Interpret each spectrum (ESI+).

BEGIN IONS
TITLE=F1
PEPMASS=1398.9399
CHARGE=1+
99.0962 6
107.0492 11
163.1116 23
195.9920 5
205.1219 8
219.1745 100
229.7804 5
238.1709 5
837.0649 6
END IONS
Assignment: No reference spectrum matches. No confident formula. Fragments with one fitting formula: 163.1116 C11H15O+, 107.0492 C7H7O+. Observed at 443 s.

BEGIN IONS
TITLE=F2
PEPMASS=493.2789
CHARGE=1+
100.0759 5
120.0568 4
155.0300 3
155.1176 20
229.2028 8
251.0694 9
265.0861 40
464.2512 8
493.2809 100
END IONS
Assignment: Tentatively O=C1C2c3cc(ccc3OC2c2ccc(O)cc2)C2CC(O)=NCCCN1CCCCNCCCN2 or a related isomer (C28H36N4O4, [M+H]+). Estimated probability 0.51. Observed at 444 s.
Chance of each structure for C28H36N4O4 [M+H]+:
O=C1C2c3cc(ccc3OC2c2ccc(O)cc2)C2CC(O)=NCCCN1CCCCNCCCN2 0.35
O=C1CC2NCCCNCCCCN(CCCN1)C(=O)C=Cc1ccc(O)c(c1)Oc1ccc2cc1 0.12
O=C1CC2NCCCNCCCCN(CCCN1)C(=O)C1c3c(cccc32)OC1c1ccc(O)cc1 0.11
O=C1CC2NCCCCNCCCN(CCCN1)C(=O)C1c3cc2ccc3OC1c1ccc(O)cc1 0.06
none of these 0.36
Peak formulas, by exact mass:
493.2809 C28H37N4O4+ (precursor)
265.0861 C17H13O3+
229.2028 C11H25N4O+
155.1176 C8H15N2O+
120.0568 C8H8O+•
100.0759 C5H10NO+

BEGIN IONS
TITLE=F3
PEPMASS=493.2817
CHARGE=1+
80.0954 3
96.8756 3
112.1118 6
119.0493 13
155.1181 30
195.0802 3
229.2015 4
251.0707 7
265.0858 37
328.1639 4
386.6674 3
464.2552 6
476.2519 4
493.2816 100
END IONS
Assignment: Tentatively O=C1C2c3cc(ccc3OC2c2ccc(O)cc2)C2CC(O)=NCCCN1CCCCNCCCN2 or a related isomer (C28H36N4O4, [M+H]+). Estimated probability 0.51. Observed at 445 s.
Chance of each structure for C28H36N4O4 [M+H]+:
O=C1C2c3cc(ccc3OC2c2ccc(O)cc2)C2CC(O)=NCCCN1CCCCNCCCN2 0.35
O=C1CC2NCCCNCCCCN(CCCN1)C(=O)C=Cc1ccc(O)c(c1)Oc1ccc2cc1 0.12
O=C1CC2NCCCNCCCCN(CCCN1)C(=O)C1c3c(cccc32)OC1c1ccc(O)cc1 0.11
O=C1CC2NCCCCNCCCN(CCCN1)C(=O)C1c3cc2ccc3OC1c1ccc(O)cc1 0.06
none of these 0.36
Peak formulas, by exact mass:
493.2816 C28H37N4O4+ (precursor)
464.2552 C27H34N3O4+ loss of CH3N
265.0858 C17H13O3+
251.0707 C16H11O3+
229.2015 C11H25N4O+
195.0802 C14H11O+
155.1181 C8H15N2O+
119.0493 C8H7O+
112.1118 C7H14N+

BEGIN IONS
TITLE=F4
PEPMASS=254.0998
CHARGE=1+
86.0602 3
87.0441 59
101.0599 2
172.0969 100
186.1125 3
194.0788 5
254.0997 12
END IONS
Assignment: Tentatively 2-[acetyl(2-acetyloxyethyl)amino]ethyl acetate, CC(=O)OCCN(CCOC(C)=O)C(C)=O (C10H17NO5, [M+Na]+). Estimated probability 0.65. Observed at 446 s.
Chance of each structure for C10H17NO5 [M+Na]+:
2-[acetyl(2-acetyloxyethyl)amino]ethyl acetate, CC(=O)OCCN(CCOC(C)=O)C(C)=O 0.65
none of these 0.35
Peak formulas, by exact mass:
254.0997 C10H17NNaO5+ (precursor)
194.0788 C8H13NNaO3+ loss of C2H4O2
172.0969 C8H14NO3+ loss of C2H3NaO2
87.0441 C4H7O2+ loss of C6H10NNaO3

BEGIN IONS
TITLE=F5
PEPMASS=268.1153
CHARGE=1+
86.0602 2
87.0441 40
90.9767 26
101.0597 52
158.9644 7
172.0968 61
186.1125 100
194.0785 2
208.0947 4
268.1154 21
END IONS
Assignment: Ion C11H19NNaO5+, likely [M+Na]+ of C11H19NO5; structure open. Class: Carboxylic acids and derivatives. This ion alone may not settle the call. Estimated probability 0.80. Observed at 448 s.
Peak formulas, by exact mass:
268.1154 C11H19NNaO5+ (precursor)
208.0947 C9H15NNaO3+ loss of C2H4O2
186.1125 C9H16NO3+ loss of C2H3NaO2
172.0968 C8H14NO3+ loss of C3H5NaO2
101.0597 C5H9O2+ loss of C6H10NNaO3
87.0441 C4H7O2+ loss of C7H12NNaO3

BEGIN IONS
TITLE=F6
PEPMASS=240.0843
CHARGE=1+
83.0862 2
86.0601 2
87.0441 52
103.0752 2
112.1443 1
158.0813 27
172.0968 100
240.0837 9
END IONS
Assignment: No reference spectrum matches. Candidate ion formulas, none certain: C9H15NNaO5+ (96% of fragment height). Fragments with one fitting formula: 172.0968 C8H14NO3+, 158.0813 C7H12NO3+, 87.0441 C4H7O2+. Observed at 448 s.

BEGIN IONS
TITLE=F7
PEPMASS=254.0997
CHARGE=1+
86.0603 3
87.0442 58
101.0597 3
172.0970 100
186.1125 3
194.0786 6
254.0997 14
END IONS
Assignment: Tentatively 2-[acetyl(2-acetyloxyethyl)amino]ethyl acetate, CC(=O)OCCN(CCOC(C)=O)C(C)=O (C10H17NO5, [M+Na]+). Class: Carboxylic acids and derivatives. Estimated probability 0.65. Observed at 452 s.
Chance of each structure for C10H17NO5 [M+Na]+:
2-[acetyl(2-acetyloxyethyl)amino]ethyl acetate, CC(=O)OCCN(CCOC(C)=O)C(C)=O 0.65
none of these 0.35
Peak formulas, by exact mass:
254.0997 C10H17NNaO5+ (precursor)
194.0786 C8H13NNaO3+ loss of C2H4O2
172.0970 C8H14NO3+ loss of C2H3NaO2
87.0442 C4H7O2+ loss of C6H10NNaO3

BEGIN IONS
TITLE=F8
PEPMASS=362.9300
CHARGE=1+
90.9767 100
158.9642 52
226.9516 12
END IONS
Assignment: Probably not a sample metabolite as such: salt cluster ion, C2H9O10SNa6+. Estimated probability 0.97. Observed at 454 s.

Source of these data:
Source: Zea mays, Bacillus subtilis
Instrument: Q-Exactive
Preparation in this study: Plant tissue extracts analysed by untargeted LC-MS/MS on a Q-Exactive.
Run details: material: sprout; time: time point T4
Dataset: Corn Time Laps II
